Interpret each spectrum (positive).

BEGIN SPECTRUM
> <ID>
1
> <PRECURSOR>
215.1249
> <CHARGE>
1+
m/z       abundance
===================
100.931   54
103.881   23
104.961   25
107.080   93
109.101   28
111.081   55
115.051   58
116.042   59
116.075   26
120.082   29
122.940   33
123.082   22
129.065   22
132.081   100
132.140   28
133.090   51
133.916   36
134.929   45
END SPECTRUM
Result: Small ions: 132.081 C9H10N+. Retention time: 8.1 min.

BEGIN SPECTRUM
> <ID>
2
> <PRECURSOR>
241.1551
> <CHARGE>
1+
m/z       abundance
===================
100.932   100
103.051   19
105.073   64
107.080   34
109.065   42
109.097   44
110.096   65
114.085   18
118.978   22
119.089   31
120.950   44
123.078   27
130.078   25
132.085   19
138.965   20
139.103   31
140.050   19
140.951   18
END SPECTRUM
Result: Ion formula probably C12H21N2O3+. Much of the strong signal is not assigned to this ion. Retention time: 8.8 min.

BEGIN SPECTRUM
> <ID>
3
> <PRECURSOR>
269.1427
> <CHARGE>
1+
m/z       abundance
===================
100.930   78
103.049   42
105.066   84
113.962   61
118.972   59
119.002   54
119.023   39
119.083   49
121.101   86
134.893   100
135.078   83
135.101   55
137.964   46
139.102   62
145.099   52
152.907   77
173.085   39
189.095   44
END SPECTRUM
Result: Small ions: 121.101 C9H13+. Retention time: 8.3 min.

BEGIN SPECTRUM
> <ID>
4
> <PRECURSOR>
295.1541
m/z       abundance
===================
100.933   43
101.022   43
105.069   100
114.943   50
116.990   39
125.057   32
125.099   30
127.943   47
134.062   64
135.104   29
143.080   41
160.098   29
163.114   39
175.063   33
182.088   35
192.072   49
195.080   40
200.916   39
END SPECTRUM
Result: Not annotated. Retention time: 8.2 min.

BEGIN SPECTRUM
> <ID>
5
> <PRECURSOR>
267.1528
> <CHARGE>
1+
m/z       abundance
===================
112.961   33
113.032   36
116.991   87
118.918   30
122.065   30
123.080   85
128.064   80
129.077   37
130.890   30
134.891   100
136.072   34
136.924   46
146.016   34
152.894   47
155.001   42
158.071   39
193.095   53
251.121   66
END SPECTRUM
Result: Unknown. Retention time: 8.5 min.

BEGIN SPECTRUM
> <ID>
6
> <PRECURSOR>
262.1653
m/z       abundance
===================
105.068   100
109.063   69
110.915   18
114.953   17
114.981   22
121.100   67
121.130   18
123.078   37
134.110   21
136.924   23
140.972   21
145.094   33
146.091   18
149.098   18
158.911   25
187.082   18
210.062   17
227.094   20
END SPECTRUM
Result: Ion formula probably C12H24NO5+. Much of the strong signal is not assigned to this ion. Retention time: 8.3 min.

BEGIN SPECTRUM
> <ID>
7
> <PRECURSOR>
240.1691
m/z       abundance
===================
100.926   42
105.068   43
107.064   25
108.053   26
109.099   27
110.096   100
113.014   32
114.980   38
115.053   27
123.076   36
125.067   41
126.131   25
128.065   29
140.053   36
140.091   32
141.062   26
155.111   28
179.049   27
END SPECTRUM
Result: No annotation. Retention time: 8.3 min.

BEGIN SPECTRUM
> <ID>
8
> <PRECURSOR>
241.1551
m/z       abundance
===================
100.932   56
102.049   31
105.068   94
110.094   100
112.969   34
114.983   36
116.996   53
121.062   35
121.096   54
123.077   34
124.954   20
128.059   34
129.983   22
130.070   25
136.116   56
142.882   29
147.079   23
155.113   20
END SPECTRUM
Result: Ion formula probably C12H21N2O3+. Much of the strong signal is not assigned to this ion. Retention time: 8.4 min.

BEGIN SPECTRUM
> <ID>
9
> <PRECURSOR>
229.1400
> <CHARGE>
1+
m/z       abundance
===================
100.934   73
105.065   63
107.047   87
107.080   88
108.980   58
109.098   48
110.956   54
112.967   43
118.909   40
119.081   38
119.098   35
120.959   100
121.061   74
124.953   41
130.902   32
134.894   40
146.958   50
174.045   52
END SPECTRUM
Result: Not annotated. Retention time: 8.1 min.

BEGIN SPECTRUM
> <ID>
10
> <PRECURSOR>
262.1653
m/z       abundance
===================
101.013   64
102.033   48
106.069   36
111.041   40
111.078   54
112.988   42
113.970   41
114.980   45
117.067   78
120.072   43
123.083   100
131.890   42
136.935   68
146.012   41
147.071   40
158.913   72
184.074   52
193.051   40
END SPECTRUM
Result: Not annotated. Retention time: 8.7 min.

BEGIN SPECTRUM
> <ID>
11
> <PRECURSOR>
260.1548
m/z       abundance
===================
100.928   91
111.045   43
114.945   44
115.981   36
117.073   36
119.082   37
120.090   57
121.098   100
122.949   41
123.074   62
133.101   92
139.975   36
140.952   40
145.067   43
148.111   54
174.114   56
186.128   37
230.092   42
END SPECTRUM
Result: Unassigned. Retention time: 8.1 min.

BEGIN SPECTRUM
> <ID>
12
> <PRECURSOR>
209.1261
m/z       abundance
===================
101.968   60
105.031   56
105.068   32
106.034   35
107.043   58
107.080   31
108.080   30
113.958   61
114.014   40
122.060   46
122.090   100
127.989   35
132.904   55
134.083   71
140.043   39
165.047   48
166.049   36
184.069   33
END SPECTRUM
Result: Small ions: 122.060 C7H8NO+. Retention time: 8.4 min.

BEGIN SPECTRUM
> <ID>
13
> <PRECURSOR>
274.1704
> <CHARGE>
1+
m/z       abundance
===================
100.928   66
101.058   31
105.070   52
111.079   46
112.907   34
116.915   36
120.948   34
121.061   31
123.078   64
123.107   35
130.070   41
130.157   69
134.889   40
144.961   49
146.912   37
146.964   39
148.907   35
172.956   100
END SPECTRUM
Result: No annotation. Retention time: 8.6 min.

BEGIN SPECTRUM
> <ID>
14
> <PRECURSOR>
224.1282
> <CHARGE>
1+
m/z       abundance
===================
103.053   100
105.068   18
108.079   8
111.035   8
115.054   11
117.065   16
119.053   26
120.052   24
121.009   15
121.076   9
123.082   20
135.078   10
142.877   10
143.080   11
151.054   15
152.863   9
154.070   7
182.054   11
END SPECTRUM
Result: Ion formula probably C12H18NO3+. This scan alone may not settle the call. Much of the strong signal is not assigned to this ion. Retention time: 8.6 min.

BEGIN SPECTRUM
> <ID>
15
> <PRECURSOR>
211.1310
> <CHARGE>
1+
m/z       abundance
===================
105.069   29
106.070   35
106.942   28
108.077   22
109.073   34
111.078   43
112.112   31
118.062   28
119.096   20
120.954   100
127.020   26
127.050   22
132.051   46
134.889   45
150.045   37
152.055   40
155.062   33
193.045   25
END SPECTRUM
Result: No confident match or formula. Retention time: 8.2 min.

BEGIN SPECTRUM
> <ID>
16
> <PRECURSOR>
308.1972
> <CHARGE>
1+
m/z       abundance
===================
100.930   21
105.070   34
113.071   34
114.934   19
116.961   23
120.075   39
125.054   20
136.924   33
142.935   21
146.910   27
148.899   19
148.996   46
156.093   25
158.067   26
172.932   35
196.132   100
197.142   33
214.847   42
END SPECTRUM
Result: Small ions: 113.071 C5H9N2O+, 105.070 C8H9+. Retention time: 8.3 min.

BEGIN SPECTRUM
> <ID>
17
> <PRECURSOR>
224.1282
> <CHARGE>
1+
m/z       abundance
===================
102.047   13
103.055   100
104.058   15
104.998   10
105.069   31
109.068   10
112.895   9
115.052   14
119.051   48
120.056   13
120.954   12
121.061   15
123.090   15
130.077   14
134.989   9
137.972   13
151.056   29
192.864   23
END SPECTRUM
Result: Ion formula probably C12H18NO3+. Much of the strong signal is not assigned to this ion. Retention time: 8.2 min.

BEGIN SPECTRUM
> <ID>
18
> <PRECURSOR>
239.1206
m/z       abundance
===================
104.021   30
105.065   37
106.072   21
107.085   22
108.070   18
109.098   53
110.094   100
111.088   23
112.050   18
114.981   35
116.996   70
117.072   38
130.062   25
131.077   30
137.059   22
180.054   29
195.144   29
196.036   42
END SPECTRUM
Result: Small ions: 112.050 C4H6N3O+, 107.085 C8H11+. Retention time: 8.2 min.

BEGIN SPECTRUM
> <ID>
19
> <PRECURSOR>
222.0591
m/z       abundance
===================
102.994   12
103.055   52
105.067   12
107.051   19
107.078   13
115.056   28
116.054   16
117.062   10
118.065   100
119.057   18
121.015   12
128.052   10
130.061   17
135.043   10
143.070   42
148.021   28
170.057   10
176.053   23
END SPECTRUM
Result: Ion C11H12NO2S+, likely [M+H]+ of C11H11NO2S; structure open. (p = 0.88). Retention time: 8.6 min.
Assigned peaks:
176.053: C10H10NS+
148.021: C8H6NS+
118.065: C8H8N+
103.055: C8H7+
Ranked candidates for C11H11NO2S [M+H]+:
3-(1H-indol-3-yl)-2-sulfanylpropanoic acid, O=C(O)C(S)Cc1c[nH]c2ccccc12: 15%
other: 85%

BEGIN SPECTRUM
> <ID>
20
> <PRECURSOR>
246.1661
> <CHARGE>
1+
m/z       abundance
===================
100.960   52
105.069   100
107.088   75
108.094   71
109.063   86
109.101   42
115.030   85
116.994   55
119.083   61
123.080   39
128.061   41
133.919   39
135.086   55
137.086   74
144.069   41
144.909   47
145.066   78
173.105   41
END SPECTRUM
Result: Unassigned. Retention time: 8.5 min.

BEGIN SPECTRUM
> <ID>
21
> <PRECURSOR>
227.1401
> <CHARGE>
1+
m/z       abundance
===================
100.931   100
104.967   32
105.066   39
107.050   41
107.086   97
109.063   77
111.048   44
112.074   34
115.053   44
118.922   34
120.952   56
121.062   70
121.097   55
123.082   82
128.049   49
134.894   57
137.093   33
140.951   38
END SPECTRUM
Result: Small ions: 121.097 C4H13N2O2+, 107.050 C7H7O+, 105.066 C3H9N2O2+. Retention time: 8.5 min.

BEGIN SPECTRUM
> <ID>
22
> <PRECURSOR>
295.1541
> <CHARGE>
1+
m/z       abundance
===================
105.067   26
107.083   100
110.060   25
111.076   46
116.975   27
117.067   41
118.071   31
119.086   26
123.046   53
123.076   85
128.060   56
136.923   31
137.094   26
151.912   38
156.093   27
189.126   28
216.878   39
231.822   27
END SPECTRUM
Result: Small ions: 110.060 C6H8NO+. Retention time: 8.6 min.

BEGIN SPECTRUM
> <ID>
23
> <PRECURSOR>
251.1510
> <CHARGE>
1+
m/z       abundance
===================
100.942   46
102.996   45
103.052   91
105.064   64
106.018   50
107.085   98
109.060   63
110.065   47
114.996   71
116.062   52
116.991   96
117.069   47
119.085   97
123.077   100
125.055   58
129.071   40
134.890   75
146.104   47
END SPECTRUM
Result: Small ions: 119.085 C9H11+, 107.085 C8H11+. Retention time: 8.5 min.

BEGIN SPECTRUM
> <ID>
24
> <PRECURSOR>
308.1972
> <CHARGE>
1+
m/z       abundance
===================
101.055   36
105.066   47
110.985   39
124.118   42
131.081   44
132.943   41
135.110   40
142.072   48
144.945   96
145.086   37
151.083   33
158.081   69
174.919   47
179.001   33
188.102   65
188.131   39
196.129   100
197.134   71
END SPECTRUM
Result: Small ions: 158.081 C7H12NO3+, 145.086 C7H13O3+, 131.081 C5H11N2O2+, 105.066 C3H9N2O2+. Retention time: 8.8 min.

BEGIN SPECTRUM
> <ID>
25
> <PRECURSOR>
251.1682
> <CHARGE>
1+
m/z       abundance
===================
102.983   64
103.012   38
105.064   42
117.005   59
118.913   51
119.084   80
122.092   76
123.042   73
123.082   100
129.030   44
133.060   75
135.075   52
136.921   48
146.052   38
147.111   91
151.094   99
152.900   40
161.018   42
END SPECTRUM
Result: Not annotated. Retention time: 8.8 min.

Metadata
Listed for the study as a whole: rat, mouse
Instrument: 6530 QTOF/MS
Preparation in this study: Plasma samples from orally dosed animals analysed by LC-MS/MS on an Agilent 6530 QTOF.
Sample: time: 1 h; material: plasma
Title: sildenafil oral dosing in vivo data at rat, mouse
Tags: sildenafil, in vivo, oral dosing, rat, mouse
Accession: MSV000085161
